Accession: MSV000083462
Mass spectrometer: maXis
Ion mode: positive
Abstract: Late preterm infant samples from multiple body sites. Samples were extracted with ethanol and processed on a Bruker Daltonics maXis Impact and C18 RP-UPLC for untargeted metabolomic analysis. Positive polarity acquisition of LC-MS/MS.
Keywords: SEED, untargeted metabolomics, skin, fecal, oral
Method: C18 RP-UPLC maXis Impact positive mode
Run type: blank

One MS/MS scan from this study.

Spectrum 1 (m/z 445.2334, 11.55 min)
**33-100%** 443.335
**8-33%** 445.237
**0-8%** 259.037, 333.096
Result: Tentative composition C20H39NaO7P+. This scan alone may not settle the call. Much of the strong signal is not assigned to this ion.
